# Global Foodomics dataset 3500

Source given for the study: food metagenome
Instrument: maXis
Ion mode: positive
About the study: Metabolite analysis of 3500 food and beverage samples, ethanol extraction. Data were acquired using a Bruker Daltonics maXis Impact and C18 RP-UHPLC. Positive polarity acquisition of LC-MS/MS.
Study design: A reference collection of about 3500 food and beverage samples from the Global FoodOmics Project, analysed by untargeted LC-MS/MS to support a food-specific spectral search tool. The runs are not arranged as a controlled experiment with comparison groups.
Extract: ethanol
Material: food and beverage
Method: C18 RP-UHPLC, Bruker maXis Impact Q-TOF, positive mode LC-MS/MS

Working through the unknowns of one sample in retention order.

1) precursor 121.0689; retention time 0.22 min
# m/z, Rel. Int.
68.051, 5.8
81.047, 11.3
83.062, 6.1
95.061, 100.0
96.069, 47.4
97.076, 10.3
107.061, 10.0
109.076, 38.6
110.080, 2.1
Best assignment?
No annotation.

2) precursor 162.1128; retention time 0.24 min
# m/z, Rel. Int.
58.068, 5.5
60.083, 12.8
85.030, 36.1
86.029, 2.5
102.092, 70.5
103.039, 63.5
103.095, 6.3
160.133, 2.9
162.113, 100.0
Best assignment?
Composition C7H16NO3+; not identified further. This scan alone may not settle the call.
Peak assignments: 102.092 C5H12NO+ | 103.039 C4H7O3+ | 162.113 C7H16NO3+ precursor

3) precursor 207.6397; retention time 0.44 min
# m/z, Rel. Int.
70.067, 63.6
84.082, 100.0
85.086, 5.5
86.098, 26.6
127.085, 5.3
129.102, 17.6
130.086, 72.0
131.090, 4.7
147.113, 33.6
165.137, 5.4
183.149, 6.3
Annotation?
No confident match or formula.

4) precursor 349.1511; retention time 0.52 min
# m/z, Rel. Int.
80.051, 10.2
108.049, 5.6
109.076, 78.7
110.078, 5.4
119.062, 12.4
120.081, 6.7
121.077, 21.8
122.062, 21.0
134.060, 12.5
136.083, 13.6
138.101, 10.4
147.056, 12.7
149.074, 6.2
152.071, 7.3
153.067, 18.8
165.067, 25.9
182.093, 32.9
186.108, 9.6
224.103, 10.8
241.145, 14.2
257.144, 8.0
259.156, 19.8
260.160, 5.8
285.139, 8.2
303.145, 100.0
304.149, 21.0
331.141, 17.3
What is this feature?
C16H21N4O5+; most likely C16H20N4O5 as [M+H]+. No structure assigned.
Peak assignments: 109.076 C6H9N2+ | 120.081 C8H10N+ | 121.077 C7H9N2+ | 134.060 C8H8NO+ | 147.056 C8H7N2O+ | 152.071 C8H10NO2+ | 153.067 C7H9N2O2+ | 165.067 C8H9N2O2+ | 182.093 C8H12N3O2+ | 224.103 C10H14N3O3+ | 259.156 C14H19N4O+ | 331.141 C16H19N4O4+

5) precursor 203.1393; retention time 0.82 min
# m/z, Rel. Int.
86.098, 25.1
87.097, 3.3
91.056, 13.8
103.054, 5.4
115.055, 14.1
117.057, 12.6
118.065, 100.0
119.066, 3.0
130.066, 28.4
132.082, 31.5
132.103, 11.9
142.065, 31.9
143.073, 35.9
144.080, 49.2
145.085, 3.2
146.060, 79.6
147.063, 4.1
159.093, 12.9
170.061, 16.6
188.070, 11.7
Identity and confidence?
Tentatively Ala-Leu, CC(C)CC(NC(=O)C(C)N)C(=O)O or a related isomer (C9H18N2O3, [M+H]+). Much of the strong signal is not assigned to this ion.

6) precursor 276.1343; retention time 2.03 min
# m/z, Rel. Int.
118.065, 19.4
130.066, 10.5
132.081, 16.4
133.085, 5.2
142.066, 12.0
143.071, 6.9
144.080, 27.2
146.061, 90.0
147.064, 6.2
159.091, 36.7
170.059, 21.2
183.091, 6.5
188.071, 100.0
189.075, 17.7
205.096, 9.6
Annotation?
[M+H]+ of C14H17N3O3; probably Alanyl-tryptophan, CC(N)C(=O)NC(Cc1c[nH]c2ccccc12)C(=O)O or a near isomer. Class: Carboxylic acids and derivatives.
Peak assignments: 118.065 C8H8N+ | 130.066 C9H8N+ | 132.081 C9H10N+ | 142.066 C10H8N+ | 143.071 C7H11O3+ | 146.061 C9H8NO+ | 159.091 C10H11N2+ | 188.071 C11H10NO2+
Possible structures for C14H17N3O3 [M+H]+ (probability): Alanyl-tryptophan, CC(N)C(=O)NC(Cc1c[nH]c2ccccc12)C(=O)O (71%) | something else (29%)

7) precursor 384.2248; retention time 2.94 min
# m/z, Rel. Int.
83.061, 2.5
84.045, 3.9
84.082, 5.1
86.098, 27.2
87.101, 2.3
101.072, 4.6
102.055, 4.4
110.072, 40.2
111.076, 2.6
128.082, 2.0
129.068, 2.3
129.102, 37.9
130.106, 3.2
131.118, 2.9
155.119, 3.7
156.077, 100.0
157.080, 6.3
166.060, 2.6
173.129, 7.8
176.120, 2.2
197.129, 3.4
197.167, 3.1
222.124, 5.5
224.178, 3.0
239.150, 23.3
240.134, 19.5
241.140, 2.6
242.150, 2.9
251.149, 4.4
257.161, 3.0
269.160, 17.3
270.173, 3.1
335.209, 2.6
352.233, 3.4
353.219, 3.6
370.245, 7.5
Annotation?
C17H30N5O5+; most likely C17H29N5O5 as [M+H]+. No structure assigned.
Peak assignments: 86.098 C5H12N+ | 101.072 C4H9N2O+ | 102.055 C4H8NO2+ | 110.072 C5H8N3+ | 129.102 C6H13N2O+ | 156.077 C6H10N3O2+ | 173.129 C8H17N2O2+ | 222.124 C11H16N3O2+ | 239.150 C11H19N4O2+ | 240.134 C11H18N3O3+
Possible structures for C17H29N5O5 [M+H]+ (probability): CC(C)CC(NC(=O)C(N)C(C)CO)C(=O)NC(Cc1cnc[nH]1)C(=O)O (in silico) (14%) | CCC(C)C(NC(=O)C(N)C(C)CO)C(=O)NC(Cc1cnc[nH]1)C(=O)O (in silico) (4%) | something else (82%)

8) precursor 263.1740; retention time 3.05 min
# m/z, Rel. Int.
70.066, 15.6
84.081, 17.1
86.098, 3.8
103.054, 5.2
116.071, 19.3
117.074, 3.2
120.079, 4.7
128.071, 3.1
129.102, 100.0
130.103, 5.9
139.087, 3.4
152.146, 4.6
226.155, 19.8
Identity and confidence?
By mass alone: 129.102 C6H13N2O+, 116.071 C5H10NO2+, 84.081 C5H10N+. Often a marker: 84.081 (lysine or pipecolate immonium); isomers are possible.

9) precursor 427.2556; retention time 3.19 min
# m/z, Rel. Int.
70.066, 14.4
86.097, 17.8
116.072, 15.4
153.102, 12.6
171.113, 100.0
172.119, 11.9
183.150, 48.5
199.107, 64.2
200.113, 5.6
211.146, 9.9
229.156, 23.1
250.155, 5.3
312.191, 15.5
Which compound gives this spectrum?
Ion formula probably C20H35N4O6+. Another ion of the same compound would help confirm this.
Peak assignments: 70.066 C4H8N+ | 86.097 C5H12N+ | 116.072 C5H10NO2+ | 171.113 C8H15N2O2+ | 183.150 C10H19N2O+ | 229.156 C11H21N2O3+ | 250.155 C13H20N3O2+

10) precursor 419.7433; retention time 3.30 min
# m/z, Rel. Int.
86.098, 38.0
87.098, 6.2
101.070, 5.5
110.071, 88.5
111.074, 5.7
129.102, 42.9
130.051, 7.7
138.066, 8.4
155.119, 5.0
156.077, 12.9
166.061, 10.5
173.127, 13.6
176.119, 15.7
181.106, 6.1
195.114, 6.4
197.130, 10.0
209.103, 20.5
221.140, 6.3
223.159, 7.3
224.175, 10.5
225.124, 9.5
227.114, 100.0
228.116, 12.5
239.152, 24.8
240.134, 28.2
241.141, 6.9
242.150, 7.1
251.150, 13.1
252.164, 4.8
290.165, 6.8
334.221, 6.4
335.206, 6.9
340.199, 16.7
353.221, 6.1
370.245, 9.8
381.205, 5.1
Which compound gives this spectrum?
By mass alone: 166.061 C7H8N3O2+, 156.077 C6H10N3O2+, 130.051 C5H8NO3+, 129.102 C6H13N2O+, 110.071 C5H8N3+. Often a marker: 110.071 (histidine immonium); isomers are possible.

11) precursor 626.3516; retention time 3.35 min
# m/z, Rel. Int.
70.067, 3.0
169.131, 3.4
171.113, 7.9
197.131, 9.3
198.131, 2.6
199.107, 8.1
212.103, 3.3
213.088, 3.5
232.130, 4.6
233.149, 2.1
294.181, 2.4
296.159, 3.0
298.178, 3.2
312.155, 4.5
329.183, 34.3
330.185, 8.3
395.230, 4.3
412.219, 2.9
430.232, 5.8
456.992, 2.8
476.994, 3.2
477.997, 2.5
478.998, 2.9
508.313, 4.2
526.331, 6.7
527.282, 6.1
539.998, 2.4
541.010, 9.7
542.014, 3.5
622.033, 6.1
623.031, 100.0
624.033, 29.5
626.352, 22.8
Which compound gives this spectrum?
Composition C28H48N7O9+; not identified further. Another ion of the same compound would help confirm this. Much of the strong signal is not assigned to this ion.

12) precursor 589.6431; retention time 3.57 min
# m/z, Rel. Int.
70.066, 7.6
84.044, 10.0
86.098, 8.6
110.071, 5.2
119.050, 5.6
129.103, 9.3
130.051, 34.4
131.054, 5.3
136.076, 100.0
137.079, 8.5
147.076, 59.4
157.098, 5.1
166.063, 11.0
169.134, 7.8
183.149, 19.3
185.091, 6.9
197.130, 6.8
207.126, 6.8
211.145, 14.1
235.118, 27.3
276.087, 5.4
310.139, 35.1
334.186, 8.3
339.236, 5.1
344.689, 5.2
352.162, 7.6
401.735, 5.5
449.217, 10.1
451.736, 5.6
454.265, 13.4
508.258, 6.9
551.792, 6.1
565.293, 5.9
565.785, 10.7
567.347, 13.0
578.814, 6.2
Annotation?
By mass alone: 169.134 C9H17N2O+, 157.098 C7H13N2O2+, 136.076 C8H10NO+, 129.103 C6H13N2O+, 84.044 C4H6NO+. Often a marker: 136.076 (tyrosine immonium); isomers are possible.

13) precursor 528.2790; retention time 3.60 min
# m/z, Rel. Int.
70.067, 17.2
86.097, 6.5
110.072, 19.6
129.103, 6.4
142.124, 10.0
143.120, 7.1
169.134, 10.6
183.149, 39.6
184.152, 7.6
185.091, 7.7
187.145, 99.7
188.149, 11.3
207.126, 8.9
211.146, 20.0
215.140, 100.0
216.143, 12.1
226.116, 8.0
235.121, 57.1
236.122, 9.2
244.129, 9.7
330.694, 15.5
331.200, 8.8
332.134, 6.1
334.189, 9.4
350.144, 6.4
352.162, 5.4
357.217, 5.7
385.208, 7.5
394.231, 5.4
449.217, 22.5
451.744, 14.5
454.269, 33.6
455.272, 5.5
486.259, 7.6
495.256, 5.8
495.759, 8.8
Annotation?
By mass alone: 169.134 C9H17N2O+, 142.124 C8H16NO+, 86.097 C5H12N+.

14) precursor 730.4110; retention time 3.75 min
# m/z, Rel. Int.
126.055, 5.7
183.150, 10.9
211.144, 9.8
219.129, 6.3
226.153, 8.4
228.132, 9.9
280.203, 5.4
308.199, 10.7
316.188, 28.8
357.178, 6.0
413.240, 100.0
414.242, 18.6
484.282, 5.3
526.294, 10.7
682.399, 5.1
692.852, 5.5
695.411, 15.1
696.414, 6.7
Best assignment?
Tentatively CC(C)C(NC(=O)C(NC(=O)C1CCCN1C(=O)C(N)C(C)O)C(C)C)C(=O)NC(C(=O)N1CCCC1C(=O)N1CCCC1C(=O)O)C(C)C or a related isomer (C34H57N7O9, [M+Na]+). Class: Polypeptides. Another ion of the same compound would help confirm this.
Peak assignments: 126.055 C6H8NO2+ | 183.150 C10H19N2O+ | 228.132 C8H19N3NaO3+ | 280.203 C15H26N3O2+ | 357.178 C15H25N4O6+ | 484.282 C27H38N3O5+

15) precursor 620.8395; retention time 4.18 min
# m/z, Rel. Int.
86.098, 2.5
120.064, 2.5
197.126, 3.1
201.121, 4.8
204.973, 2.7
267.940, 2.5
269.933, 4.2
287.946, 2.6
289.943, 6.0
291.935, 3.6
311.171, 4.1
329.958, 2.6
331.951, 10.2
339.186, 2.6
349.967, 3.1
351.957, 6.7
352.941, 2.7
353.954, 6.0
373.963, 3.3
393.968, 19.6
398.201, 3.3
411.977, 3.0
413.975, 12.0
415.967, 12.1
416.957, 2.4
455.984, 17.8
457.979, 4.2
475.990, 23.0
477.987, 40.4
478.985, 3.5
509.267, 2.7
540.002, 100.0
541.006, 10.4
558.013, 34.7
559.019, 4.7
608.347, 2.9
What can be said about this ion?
Likely inorganic or metal-containing ion.

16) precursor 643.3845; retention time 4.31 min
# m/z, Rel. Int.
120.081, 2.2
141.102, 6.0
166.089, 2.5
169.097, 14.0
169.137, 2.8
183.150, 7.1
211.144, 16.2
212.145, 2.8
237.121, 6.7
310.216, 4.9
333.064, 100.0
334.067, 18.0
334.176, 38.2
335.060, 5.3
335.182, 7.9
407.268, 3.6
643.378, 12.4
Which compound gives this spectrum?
C33H51N6O7+; most likely C33H50N6O7 as [M+H]+. No structure assigned. Class: Polypeptides.
Peak assignments: 141.102 C7H13N2O+ | 169.097 C8H13N2O2+ | 183.150 C10H19N2O+ | 211.144 C11H19N2O2+ | 237.121 C7H17N4O5+ | 333.064 C17H9N4O4+ | 334.176 C15H22N6O3+• | 643.378 C33H51N6O7+ precursor
